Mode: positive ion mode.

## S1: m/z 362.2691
[272.2600,0.09] [272.2224,0.09] [C15H30NO3+ loss of C7H6] [256.2636,0.04] [238.2544,0.02] [212.2372,0.02] [210.2214,0.03] [115.0076,0.02] [96.9322,0.02] [96.9227,0.02] [91.0541,1.00] [C7H7+]
What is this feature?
Tentative composition C22H36NO3+. (p = 0.68). Retention 6.0 min.

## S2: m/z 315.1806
[180.1472,0.01] [165.0914,0.10] [C10H13O2+ from *CCOCCOc1ccccc1] [147.0807,0.04] [133.0861,0.07] [C6H13O3+ from *CCOCCOCCO] [121.0648,1.00] [C8H9O+ from *CCOc1ccccc1] [119.0855,0.02] [119.0493,0.03] [103.0542,0.05] [C8H7+] [95.0491,0.11] [C6H7O+ from *Oc1ccccc1] [93.0698,0.28] [C7H9+] [91.0542,0.11] [C7H7+] [89.0596,0.28] [C4H9O2+ from *CCOCCO] [87.0441,0.02] [77.0385,0.02]
What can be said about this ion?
[M+H]+ of C16H26O6, probably 2-[2-[2-[2-(2-phenoxyethoxy)ethoxy]ethoxy]ethoxy]ethanol, OCCOCCOCCOCCOCCOc1ccccc1. Likely class: Phenol ethers. (p = 0.72). Retention 6.2 min.
Ranked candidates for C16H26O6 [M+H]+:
2-[2-[2-[2-(2-phenoxyethoxy)ethoxy]ethoxy]ethoxy]ethanol, OCCOCCOCCOCCOCCOc1ccccc1: 0.72
something else: 0.28

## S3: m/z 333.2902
[333.2935,0.11] [C21H37N2O+ (precursor)] [241.2284,0.16] [241.1996,0.12] [240.1965,0.06] [198.1567,0.03] [135.0073,0.02] [128.0787,0.03] [127.0753,0.08] [92.0574,0.21] [91.0541,1.00] [C7H7+] [81.0698,0.06] [C6H9+]
Identity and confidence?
Tentative composition C21H37N2O+. (p = 0.57). Retention 6.0 min.
Ranked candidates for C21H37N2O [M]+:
benzyl-[2-(decylamino)-2-oxoethyl]-dimethylazanium, CCCCCCCCCCNC(=O)C[N+](C)(C)Cc1ccccc1: 0.11
something else: 0.89

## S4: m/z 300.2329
[300.2333,0.30] [C20H30NO+ (precursor)] [267.8340,0.04] [208.1702,0.43] [C13H22NO+ loss of C7H8] [199.0218,0.05] [197.8896,0.04] [165.1288,0.04] [153.0658,0.05] [91.0541,1.00] [C7H7+] [83.9864,0.04] [70.0649,0.04] [C4H8N+] [58.0651,0.51] [C3H8N+]
Best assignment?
Tentative composition C20H30NO+. (p = 0.79). Retention 5.7 min.

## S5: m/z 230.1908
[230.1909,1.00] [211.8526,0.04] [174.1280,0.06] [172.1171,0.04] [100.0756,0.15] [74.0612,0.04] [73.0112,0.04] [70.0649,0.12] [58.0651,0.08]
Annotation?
Tentative composition C16H24N+. Retention 5.8 min.

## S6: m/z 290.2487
[290.2480,0.22] [C19H32NO+ (precursor)] [198.1853,0.30] [C12H24NO+ loss of C7H8] [91.0541,1.00] [C7H7+] [58.0651,0.34] [C3H8N+]
Annotation?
Likely formula C19H32NO ([M]+, ion C19H32NO+). Likely class: Benzene and substituted derivatives. (p = 0.86). Retention 5.9 min.
Ranked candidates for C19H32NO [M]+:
CC(=O)CCCCCCCC[N+](C)(C)Cc1ccccc1 (in silico): 0.23
something else: 0.77

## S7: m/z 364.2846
[364.2852,0.20] [C22H38NO3+ (precursor)] [272.2585,0.03] [272.2233,0.17] [256.2637,0.02] [256.2285,0.05] [254.2485,0.02] [254.2128,0.02] [189.8674,0.02] [171.1998,0.02] [129.0523,0.04] [95.0852,0.02] [91.0541,1.00] [C7H7+] [84.0812,0.03]
What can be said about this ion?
Likely formula C22H38NO3 ([M]+, ion C22H38NO3+). (p = 0.84). Retention 6.1 min.
Ranked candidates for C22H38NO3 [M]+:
C[N+](C)(CCCCCCCCCCCC(O)C(=O)O)Cc1ccccc1 (in silico): 0.15
something else: 0.85

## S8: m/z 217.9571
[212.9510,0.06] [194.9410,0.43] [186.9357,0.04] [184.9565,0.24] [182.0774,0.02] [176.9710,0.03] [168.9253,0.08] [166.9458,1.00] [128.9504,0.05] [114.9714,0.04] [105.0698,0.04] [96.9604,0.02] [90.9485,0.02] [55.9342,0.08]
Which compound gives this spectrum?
Likely inorganic or metal-containing ion. (p = 0.80). Retention 5.8 min.

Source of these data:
Species: Escherichia coli
Mass spectrometer: Orbitrap ID-X
Preparation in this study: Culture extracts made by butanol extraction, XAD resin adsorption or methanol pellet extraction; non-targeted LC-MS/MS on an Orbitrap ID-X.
Method: Orbitrap ID-X LC-MS/MS
Extract: butanol
Data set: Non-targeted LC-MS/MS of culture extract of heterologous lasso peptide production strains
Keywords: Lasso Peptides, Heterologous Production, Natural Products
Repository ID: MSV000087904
